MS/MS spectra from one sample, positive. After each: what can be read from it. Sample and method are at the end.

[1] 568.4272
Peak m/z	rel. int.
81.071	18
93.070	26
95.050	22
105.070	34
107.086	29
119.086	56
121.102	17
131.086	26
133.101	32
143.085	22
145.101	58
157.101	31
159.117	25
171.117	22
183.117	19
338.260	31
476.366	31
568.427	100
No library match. Ranked ion formulas (unconfirmed): C36H59NO2P+, score 0.12. Small ions: 171.117 C13H15+, 159.117 C12H15+, 157.101 C12H13+, 145.101 C11H13+, 143.085 C11H11+, 133.101 C10H13+, 131.086 C10H11+, 121.102 C9H13+, 119.086 C9H11+, 107.086 C8H11+, 105.070 C8H9+, 95.050 C6H7O+, 93.070 C7H9+, 81.071 C6H9+. Energy setting: 27.5.

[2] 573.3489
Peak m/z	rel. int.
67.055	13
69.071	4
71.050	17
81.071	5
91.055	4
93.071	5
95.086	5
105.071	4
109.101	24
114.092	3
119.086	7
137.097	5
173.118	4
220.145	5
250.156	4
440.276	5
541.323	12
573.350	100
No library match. Formula: undetermined. Mass differences fit CH4O to 541.323. Small ions: 137.097 C9H13O+, 119.086 C9H11+, 114.092 C6H12NO+, 109.101 C8H13+, 105.071 C8H9+, 95.086 C7H11+. Energy setting: 27.5.

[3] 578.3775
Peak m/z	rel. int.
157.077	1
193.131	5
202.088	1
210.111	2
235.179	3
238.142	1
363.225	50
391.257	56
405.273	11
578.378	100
Ion C29H53N3NaO7+, likely [M+Na]+ of C29H53N3O7; structure open. Energy setting: 27.5.
Assigned peaks: 193.131 C9H18N2NaO+ | 235.179 C12H24N2NaO+ | 363.225 C18H32N2NaO4+ | 391.257 C20H36N2NaO4+ | 405.273 C21H38N2NaO4+ | 578.378 precursor

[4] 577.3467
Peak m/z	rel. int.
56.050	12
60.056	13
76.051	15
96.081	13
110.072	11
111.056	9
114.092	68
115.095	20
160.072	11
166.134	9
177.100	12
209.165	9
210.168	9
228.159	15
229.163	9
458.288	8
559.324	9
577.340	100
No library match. Formula: undetermined. Small ions: 166.134 C9H16N3+, 114.092 C6H12NO+, 111.056 C5H7N2O+, 110.072 C5H8N3+, 96.081 C6H10N+. Energy setting: 27.5.

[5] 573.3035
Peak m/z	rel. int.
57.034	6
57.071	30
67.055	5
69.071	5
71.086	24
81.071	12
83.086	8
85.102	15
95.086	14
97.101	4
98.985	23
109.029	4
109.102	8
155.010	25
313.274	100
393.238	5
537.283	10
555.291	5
Probably LPI 16:0, C25H49O12P, as [M+H]+. Energy setting: 27.5.
Assigned peaks: 57.034 C3H5O+ | 57.071 C4H9+ | 67.055 C5H7+ | 69.071 C5H9+ | 71.086 C5H11+ | 81.071 C6H9+ | 83.086 C6H11+ | 85.102 C6H13+ | 95.086 C7H11+ | 97.101 C7H13+ | 98.985 H4O4P+ | 109.102 C8H13+ | 155.010 C3H8O5P+ | 313.274 C19H37O3+ | 537.283 C25H46O10P+

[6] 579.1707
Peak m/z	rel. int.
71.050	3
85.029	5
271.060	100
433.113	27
Tentatively Rhoifolin, CC1OC(OC2C(Oc3cc(O)c4c(=O)cc(-c5ccc(O)cc5)oc4c3)OC(CO)C(O)C2O)C(O)C(O)C1O or a related isomer (C27H30O14, [M+H]+). Energy setting: 27.5.
Assigned peaks: 85.029 C4H5O2+ | 271.060 C15H11O5+ | 433.113 C21H21O10+

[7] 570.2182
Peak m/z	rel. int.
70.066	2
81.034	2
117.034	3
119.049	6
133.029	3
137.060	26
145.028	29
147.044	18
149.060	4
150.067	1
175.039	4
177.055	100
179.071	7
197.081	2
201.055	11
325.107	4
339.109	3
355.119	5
Tentatively COc1cc(C=CC(=O)O)ccc1OC(CO)C(O)c1ccc(OC2OC(CO)C(O)C(O)C2O)c(OC)c1 or a related isomer (C26H32O13, [M+NH4]+). Energy setting: 27.5.
Assigned peaks: 119.049 C8H7O+ | 137.060 C8H9O2+ | 145.028 C9H5O2+ | 147.044 C9H7O2+ | 177.055 C10H9O3+ | 179.071 C10H11O3+ | 201.055 C12H9O3+

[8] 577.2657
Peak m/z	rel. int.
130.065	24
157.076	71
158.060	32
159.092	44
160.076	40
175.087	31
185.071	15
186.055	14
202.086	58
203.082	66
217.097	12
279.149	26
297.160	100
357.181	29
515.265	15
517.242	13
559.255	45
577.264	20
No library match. Ranked ion formulas (unconfirmed): C31H37N4O7+, score 0.47. Mass differences fit H2O to 559.255. Small ions: 159.092 C10H11N2+, 157.076 C10H9N2+, 130.065 C9H8N+. Energy setting: 27.5.

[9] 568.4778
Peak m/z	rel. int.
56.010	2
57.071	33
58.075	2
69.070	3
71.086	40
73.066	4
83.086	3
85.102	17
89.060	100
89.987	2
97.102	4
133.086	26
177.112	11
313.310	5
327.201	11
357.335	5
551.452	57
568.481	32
Tentatively CCCCCCCCCCCCCCCCOCCOCCOCCOCCOCCOCCOCCO or a related isomer (C30H62O8, [M+NH4]+). Likely class: Organooxygen compounds. Energy setting: 27.5.
Assigned peaks: 57.071 C4H9+ | 71.086 C5H11+ | 85.102 C6H13+ | 97.102 C7H13+ | 327.201 C14H31O8+ | 551.452 C30H63O8+ | 568.481 precursor
Chance of each structure for C30H62O8 [M+NH4]+: CCCCCCCCCCCCCCCCOCCOCCOCCOCCOCCOCCOCCO, p=0.64 | none of these, p=0.36

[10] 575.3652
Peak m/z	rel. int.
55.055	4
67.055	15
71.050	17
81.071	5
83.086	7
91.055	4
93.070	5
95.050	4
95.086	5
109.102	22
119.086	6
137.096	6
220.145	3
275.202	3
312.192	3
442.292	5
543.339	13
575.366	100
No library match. Formula: undetermined. Mass differences fit CH4O to 543.339. Small ions: 137.096 C9H13O+, 119.086 C9H11+, 109.102 C8H13+, 95.086 C7H11+, 95.050 C6H7O+, 93.070 C7H9+, 91.055 C7H7+. Energy setting: 27.5.

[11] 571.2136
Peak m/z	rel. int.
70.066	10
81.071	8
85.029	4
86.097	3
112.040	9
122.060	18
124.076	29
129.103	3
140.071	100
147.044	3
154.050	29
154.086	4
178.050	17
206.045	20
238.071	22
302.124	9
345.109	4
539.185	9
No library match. Ranked ion formulas (unconfirmed): C25H35N2O13+, score 0.75. Assuming C25H35N2O13+: fragment formulas: 345.109 C17H17N2O6+, 302.124 C13H20NO7+, 238.071 C11H12NO5+, 206.045 C10H8NO4+, 178.050 C9H8NO3+, 154.050 C7H8NO3+, 140.071 C7H10NO2+, 124.076 C7H10NO+, 122.060 C7H8NO+, 112.040 C5H6NO2+, 85.029 C4H5O2+, 81.071 C6H9+, 70.066 C4H8N+. Energy setting: 27.5.

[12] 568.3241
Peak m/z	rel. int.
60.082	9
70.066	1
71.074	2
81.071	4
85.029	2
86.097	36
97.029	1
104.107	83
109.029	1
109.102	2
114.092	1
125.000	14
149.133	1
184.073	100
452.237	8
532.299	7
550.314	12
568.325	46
Tentatively the lipid PC 18:1;O2 (C26H50NO10P, [M+H]+). Energy setting: 27.5.
Assigned peaks: 60.082 C3H10N+ | 81.071 C6H9+ | 86.097 C5H12N+ | 104.107 C5H14NO+ | 125.000 C2H6O4P+ | 184.073 C5H15NO4P+ | 550.314 C26H49NO9P+ | 568.325 precursor

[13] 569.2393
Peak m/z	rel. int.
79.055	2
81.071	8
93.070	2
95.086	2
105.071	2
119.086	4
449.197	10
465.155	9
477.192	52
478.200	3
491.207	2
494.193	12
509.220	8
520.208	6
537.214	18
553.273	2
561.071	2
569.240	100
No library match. Ranked ion formulas (unconfirmed): C31H37O10+, score 0.39. Mass differences fit CH4O to 537.214, C2H4O2 to 509.220. Small ions: 119.086 C9H11+. Energy setting: 27.5.

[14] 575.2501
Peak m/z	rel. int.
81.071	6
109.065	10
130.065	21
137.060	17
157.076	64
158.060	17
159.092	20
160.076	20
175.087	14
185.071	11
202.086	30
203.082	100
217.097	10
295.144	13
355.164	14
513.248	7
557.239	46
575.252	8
Ion formula probably C31H35N4O7+. Energy setting: 27.5.
Assigned peaks: 81.071 C6H9+ | 109.065 C7H9O+ | 130.065 C9H8N+ | 137.060 C8H9O2+ | 157.076 C10H9N2+ | 158.060 C10H8NO+ | 159.092 C10H11N2+ | 160.076 C10H10NO+ | 175.087 C10H11N2O+ | 185.071 C11H9N2O+ | 202.086 C12H12NO2+ | 203.082 C11H11N2O2+ | 217.097 C12H13N2O2+ | 295.144 C18H19N2O2+ | 355.164 C17H25NO7+• | 557.239 C31H33N4O6+ | 575.252 precursor

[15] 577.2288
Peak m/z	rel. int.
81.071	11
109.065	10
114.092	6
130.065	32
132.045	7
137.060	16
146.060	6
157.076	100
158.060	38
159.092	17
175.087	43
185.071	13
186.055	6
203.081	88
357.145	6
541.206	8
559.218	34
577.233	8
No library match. Ranked ion formulas (unconfirmed): C30H33N4O8+, score 0.48. Small ions: 159.092 C10H11N2+, 157.076 C10H9N2+, 130.065 C9H8N+, 114.092 C6H12NO+, 109.065 C7H9O+. Energy setting: 27.5.

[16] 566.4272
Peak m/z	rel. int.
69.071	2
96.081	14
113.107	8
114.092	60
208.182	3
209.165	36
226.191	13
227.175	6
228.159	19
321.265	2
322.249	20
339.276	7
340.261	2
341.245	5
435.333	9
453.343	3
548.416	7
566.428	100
Tentatively O=C1CCCCCNC(=O)CCCCCNC(=O)CCCCCNC(=O)CCCCCNC(=O)CCCCCN1 (C30H55N5O5, [M+H]+). Energy setting: 27.5.
Assigned peaks: 96.081 C6H10N+ | 113.107 C6H13N2+ | 114.092 C6H12NO+ | 208.182 C12H22N3+ | 209.165 C12H21N2O+ | 226.191 C12H24N3O+ | 227.175 C12H23N2O2+ | 228.159 C12H22NO3+ | 322.249 C18H32N3O2+ | 339.276 C18H35N4O2+ | 341.245 C18H33N2O4+ | 435.333 C24H43N4O3+ | 453.343 C24H45N4O4+ | 566.428 precursor
Chance of each structure for C30H55N5O5 [M+H]+: O=C1CCCCCNC(=O)CCCCCNC(=O)CCCCCNC(=O)CCCCCNC(=O)CCCCCN1, p=0.58 | none of these, p=0.42

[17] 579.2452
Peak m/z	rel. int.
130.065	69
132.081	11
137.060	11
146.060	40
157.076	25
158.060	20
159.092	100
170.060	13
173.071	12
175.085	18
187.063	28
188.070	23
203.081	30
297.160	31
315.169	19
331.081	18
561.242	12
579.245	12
Ion C30H35N4O8+, likely [M+H]+ of C30H34N4O8; structure open. Energy setting: 27.5.
Assigned peaks: 130.065 C9H8N+ | 132.081 C9H10N+ | 137.060 C8H9O2+ | 146.060 C9H8NO+ | 157.076 C10H9N2+ | 158.060 C10H8NO+ | 159.092 C10H11N2+ | 170.060 C11H8NO+ | 173.071 C10H9N2O+ | 188.070 C11H10NO2+ | 203.081 C11H11N2O2+ | 297.160 C18H21N2O2+ | 315.169 C15H25NO6+• | 331.081 C17H15O7+ | 579.245 precursor

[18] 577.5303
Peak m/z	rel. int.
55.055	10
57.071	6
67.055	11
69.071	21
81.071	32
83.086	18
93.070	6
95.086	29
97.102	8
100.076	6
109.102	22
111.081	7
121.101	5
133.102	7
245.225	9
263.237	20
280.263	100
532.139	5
Ion formula probably C36H69N2O3+. Energy setting: 27.5.
Assigned peaks: 55.055 C4H7+ | 57.071 C4H9+ | 67.055 C5H7+ | 69.071 C5H9+ | 81.071 C6H9+ | 83.086 C6H11+ | 93.070 C7H9+ | 95.086 C7H11+ | 97.102 C7H13+ | 100.076 C5H10NO+ | 109.102 C8H13+ | 111.081 C7H11O+ | 121.101 C9H13+ | 133.102 C10H13+ | 263.237 C18H31O+ | 280.263 C18H34NO+

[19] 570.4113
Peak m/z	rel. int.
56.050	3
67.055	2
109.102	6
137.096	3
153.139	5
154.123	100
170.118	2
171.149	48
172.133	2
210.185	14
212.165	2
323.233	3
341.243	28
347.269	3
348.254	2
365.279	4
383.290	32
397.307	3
Ion formula probably C30H56N3O7+. Energy setting: 27.5.
Assigned peaks: 109.102 C8H13+ | 153.139 C9H17N2+ | 154.123 C9H16NO+ | 171.149 C9H19N2O+ | 210.185 C13H24NO+ | 341.243 C18H33N2O4+ | 383.290 C21H39N2O4+

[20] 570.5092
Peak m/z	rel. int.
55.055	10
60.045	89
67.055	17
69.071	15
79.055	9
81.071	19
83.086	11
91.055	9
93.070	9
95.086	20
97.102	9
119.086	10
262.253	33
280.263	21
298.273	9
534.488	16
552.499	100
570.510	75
Ion C34H68NO5+, likely [M+H]+ of C34H67NO5; structure open. Energy setting: 27.5.
Assigned peaks: 55.055 C4H7+ | 60.045 C2H6NO+ | 67.055 C5H7+ | 69.071 C5H9+ | 79.055 C6H7+ | 81.071 C6H9+ | 83.086 C6H11+ | 91.055 C7H7+ | 93.070 C7H9+ | 95.086 C7H11+ | 97.102 C7H13+ | 119.086 C9H11+ | 262.253 C18H32N+ | 280.263 C18H34NO+ | 534.488 C34H64NO3+ | 552.499 C34H66NO4+ | 570.510 precursor

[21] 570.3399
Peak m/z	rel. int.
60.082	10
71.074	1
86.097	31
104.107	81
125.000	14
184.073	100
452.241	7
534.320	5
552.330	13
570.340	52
Tentatively the lipid LPC 18:1;O3 (C26H52NO10P, [M+H]+). Energy setting: 27.5.
Assigned peaks: 60.082 C3H10N+ | 86.097 C5H12N+ | 104.107 C5H14NO+ | 125.000 C2H6O4P+ | 184.073 C5H15NO4P+ | 452.241 C20H39NO8P+ | 534.320 C26H49NO8P+ | 552.330 C26H51NO9P+ | 570.340 precursor

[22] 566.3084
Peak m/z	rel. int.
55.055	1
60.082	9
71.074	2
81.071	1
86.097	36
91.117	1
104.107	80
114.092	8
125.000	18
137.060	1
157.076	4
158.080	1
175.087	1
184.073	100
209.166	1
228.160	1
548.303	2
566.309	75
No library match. Formula: undetermined. Small ions: 114.092 C6H12NO+, 104.107 C5H14NO+, 86.097 C5H12N+. Energy setting: 27.5.

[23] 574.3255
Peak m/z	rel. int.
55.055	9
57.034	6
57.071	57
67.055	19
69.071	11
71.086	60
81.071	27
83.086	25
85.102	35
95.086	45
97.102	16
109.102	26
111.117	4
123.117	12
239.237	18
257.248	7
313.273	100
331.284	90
Tentatively the lipid SQMG 16:0 (C25H48O11S, [M+NH4]+). Energy setting: 27.5.
Assigned peaks: 55.055 C4H7+ | 57.034 C3H5O+ | 57.071 C4H9+ | 67.055 C5H7+ | 69.071 C5H9+ | 71.086 C5H11+ | 81.071 C6H9+ | 83.086 C6H11+ | 85.102 C6H13+ | 95.086 C7H11+ | 97.102 C7H13+ | 109.102 C8H13+ | 123.117 C9H15+ | 239.237 C16H31O+ | 257.248 C16H33O2+ | 313.273 C19H37O3+ | 331.284 C19H39O4+

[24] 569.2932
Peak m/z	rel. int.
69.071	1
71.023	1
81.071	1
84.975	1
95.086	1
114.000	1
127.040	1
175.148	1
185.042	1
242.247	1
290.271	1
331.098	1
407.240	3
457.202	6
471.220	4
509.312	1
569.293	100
Ion formula probably C27H46NaO11+. Energy setting: 27.5.

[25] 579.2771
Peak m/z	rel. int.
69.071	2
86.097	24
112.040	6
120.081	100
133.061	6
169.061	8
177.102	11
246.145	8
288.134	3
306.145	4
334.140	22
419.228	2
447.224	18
Ion formula probably C26H39N6O9+. Energy setting: 27.5.
Assigned peaks: 86.097 C5H12N+ | 112.040 C5H6NO2+ | 120.081 C8H10N+ | 133.061 C4H9N2O3+ | 169.061 C7H9N2O3+ | 177.102 C10H13N2O+ | 246.145 C10H20N3O4+ | 334.140 C16H20N3O5+ | 447.224 C22H31N4O6+

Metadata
Study organism: Astragalus membranaceus
Acquired on: Q Exactive
Data set: Reference metabolome of Astragalus membranaceus, several tissues, redundant spectra removed
